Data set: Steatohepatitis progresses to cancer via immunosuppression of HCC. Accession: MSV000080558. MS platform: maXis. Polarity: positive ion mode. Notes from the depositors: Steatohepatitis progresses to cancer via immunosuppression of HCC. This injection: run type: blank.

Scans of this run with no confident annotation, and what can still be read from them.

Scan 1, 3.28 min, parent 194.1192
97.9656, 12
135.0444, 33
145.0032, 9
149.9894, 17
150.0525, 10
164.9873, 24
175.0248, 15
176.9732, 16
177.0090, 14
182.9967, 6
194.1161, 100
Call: Best ion formula, uncertain: C11H16NO2+. A better scan would help confirm this.

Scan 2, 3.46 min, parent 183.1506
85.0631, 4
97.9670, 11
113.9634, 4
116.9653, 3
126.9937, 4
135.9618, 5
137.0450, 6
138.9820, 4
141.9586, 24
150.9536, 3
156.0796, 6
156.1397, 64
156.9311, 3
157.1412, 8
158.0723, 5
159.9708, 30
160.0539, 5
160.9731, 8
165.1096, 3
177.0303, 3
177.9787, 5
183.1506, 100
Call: Likely formula C10H18N2O ([M+H]+, ion C10H19N2O+).

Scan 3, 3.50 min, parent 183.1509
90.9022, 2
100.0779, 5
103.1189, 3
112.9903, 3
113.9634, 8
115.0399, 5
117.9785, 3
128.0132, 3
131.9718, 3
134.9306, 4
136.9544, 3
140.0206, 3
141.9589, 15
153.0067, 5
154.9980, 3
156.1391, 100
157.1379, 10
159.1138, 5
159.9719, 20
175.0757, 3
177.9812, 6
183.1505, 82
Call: Likely formula C10H18N2O ([M+H]+, ion C10H19N2O+). A better scan would help confirm this.

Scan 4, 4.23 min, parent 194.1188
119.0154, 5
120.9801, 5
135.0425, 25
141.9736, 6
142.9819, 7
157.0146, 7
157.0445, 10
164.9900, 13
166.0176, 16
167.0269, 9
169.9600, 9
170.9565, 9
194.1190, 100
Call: Best ion formula, uncertain: C11H16NO2+. A better scan would help confirm this.

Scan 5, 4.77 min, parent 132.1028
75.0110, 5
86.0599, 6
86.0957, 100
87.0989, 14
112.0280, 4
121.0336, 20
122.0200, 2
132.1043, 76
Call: Tentative formulas, best first: C6H14NO2+ (score 0.22, explains 47%). Low-mass fragments fit 86.0957 C5H12N+, 86.0599 C4H8NO+. Commonly read as 86.0957 (leucine or isoleucine immonium), though other structures fit.

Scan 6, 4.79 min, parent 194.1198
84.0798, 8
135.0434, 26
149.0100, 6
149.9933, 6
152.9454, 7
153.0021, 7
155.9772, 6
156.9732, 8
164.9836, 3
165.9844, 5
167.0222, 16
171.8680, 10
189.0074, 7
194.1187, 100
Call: Best ion formula, uncertain: C11H16NO2+. A better scan would help confirm this.

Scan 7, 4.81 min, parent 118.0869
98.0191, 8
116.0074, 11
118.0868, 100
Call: Ion formula C5H12NO2+; adduct and structure open.

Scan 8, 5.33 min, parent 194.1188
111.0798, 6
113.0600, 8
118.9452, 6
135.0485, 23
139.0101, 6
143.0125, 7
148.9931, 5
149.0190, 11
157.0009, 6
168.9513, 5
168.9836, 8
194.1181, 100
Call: Best ion formula, uncertain: C11H16NO2+. A better scan would help confirm this.
